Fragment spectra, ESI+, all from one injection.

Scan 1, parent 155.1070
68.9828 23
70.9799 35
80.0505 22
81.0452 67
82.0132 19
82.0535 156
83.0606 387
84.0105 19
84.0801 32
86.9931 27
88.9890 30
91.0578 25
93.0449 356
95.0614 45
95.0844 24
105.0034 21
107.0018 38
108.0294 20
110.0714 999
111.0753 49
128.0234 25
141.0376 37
By mass alone: 83.0606 C4H7N2+, 81.0452 C4H5N2+. Retention 0.2 min.

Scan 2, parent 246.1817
72.0813 123 C4H10N+
84.0810 511 C5H10N+
100.0759 123 C5H10NO+
101.0227 70 C4H5O3+
104.1074 999 C5H14NO+
112.0487 122
112.1132 296
114.0923 120 C6H12NO+
118.0868 178 C5H12NO2+
125.0584 83
130.0867 277 C6H12NO2+
130.1229 145 C7H16NO+
131.1277 130
132.1143 214
140.0705 67
144.1021 103 C7H14NO2+
154.0861 336 C8H12NO2+ loss of C3H12N2O
158.0810 86 C7H12NO3+ loss of C4H12N2
160.0979 178 C7H14NO3+ loss of C4H10N2
172.0968 304 C8H14NO3+ loss of C3H10N2
229.1550 254 C11H21N2O3+ loss of NH3
246.1809 150 C11H24N3O3+ (precursor)
Ion formula probably C11H24N3O3+. Estimated probability 0.52. Retention 0.2 min.
Possible structures for C11H23N3O3 [M+H]+ (probability): 0.34 N8-succinylspermidine, NCCCNCCCCNC(=O)CCC(=O)O | 0.66 not listed

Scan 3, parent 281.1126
81.0689 79 C6H9+
84.0808 123 C5H10N+
91.0542 81 C7H7+
103.0561 79
109.0719 75
120.0807 999 C8H10N+
121.0856 62
123.0807 126
129.0694 74 C10H9+
130.0667 85
136.0633 167 C7H8N2O+•
137.0982 74
144.0806 72 C10H10N+
147.0915 68 C9H11N2+
149.0616 93
165.0540 80 C9H9O3+
166.0867 270 C9H12NO2+
172.0730 138
175.0849 110
200.0695 136 C12H10NO2+ loss of CH7NO3
221.1169 100
279.1215 81
Tentatively Asp-Phe, NC(CC(=O)O)C(=O)NC(Cc1ccccc1)C(=O)O or a related isomer (C13H16N2O5, [M+H]+). This scan alone may not settle the call. Estimated probability 0.69. Retention 1.1 min.
Possible structures for C13H16N2O5 [M+H]+ (probability): 0.37 Asp-Phe, NC(CC(=O)O)C(=O)NC(Cc1ccccc1)C(=O)O | 0.05 H-phe-asp-oh, NC(Cc1ccccc1)C(=O)NC(CC(=O)O)C(=O)O | 0.58 not listed

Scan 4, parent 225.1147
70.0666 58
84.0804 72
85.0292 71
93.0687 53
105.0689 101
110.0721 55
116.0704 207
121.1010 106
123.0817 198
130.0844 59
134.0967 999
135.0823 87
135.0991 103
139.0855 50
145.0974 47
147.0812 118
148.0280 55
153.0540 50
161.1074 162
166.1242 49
By mass alone: 134.0967 C9H12N+, 121.1010 C9H13+, 85.0292 C4H5O2+, 84.0804 C5H10N+. Candidate ion formulas, none certain: C12H18ClN2+ (score 0.08, explains 44%). Retention 1.3 min.

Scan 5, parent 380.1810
72.0815 48 C4H10N+
102.0544 54 C4H8NO2+
104.0511 40
120.0808 999 C8H10N+
121.0841 168
123.0438 43
131.0881 47
136.0716 64 C3H10N3O3+
145.0973 37
147.1101 47
167.0778 40
177.0518 46 C5H9N2O5+
178.0632 47
182.0578 37
201.1204 38
213.0886 49
219.1479 137 C13H19N2O+
223.0939 49 C7H15N2O6+
281.1126 88 C13H17N2O5+ loss of C5H9NO
Tentatively Asp-Val-Phe, CC(C)C(NC(=O)C(N)CC(=O)O)C(=O)NC(Cc1ccccc1)C(=O)O or a related isomer (C18H25N3O6, [M+H]+). Estimated probability 0.52. Retention 1.4 min.

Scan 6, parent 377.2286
72.0821 83
84.0815 142 C5H10N+
86.0981 200
108.0448 78 C6H6NO+
129.1026 129 C6H13N2O+
132.0974 71
136.0763 174 C8H10NO+
142.0867 69 C7H12NO2+
156.1028 81 C8H14NO2+
164.1062 456 C10H14NO+
166.1227 314 C10H16NO+
182.1149 239
186.1308 71
200.1279 999 C10H18NO3+
201.1298 177
210.1109 97
218.1366 139
246.1350 108 C11H20NO5+
277.1916 178 C16H25N2O2+
323.1972 516 C17H27N2O4+ loss of 3 H2O
324.1985 106
375.2180 71
Likely formula C17H32N2O7 ([M+H]+, ion C17H33N2O7+). This scan alone may not settle the call. Estimated probability 0.88. Retention 3.0 min.

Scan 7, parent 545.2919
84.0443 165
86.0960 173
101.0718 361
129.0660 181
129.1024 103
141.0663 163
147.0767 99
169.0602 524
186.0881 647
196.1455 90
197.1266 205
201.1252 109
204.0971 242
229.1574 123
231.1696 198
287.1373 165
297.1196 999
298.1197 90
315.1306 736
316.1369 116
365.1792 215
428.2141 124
By mass alone: 101.0718 C4H9N2O+, 86.0960 C5H12N+, 84.0443 C4H6NO+. Retention 3.0 min.

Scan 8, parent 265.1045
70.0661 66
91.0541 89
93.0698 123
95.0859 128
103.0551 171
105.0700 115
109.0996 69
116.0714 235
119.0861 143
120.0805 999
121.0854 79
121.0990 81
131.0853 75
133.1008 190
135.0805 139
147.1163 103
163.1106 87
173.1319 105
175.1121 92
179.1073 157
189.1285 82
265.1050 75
By mass alone: 133.1008 C10H13+, 120.0805 C8H10N+, 119.0861 C9H11+, 116.0714 C5H10NO2+, 105.0700 C8H9+, 103.0551 C8H7+, 95.0859 C7H11+, 93.0698 C7H9+, 91.0541 C7H7+, 70.0661 C4H8N+. Retention 3.1 min.

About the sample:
Species: Homo sapiens
MS platform: maXis
Study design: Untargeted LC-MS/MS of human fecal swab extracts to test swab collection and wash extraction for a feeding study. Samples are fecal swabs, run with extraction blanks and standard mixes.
Material: feces (swab extract)
Method: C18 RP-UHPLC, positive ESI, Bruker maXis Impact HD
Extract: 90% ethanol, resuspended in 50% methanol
Project: feeding study
Repository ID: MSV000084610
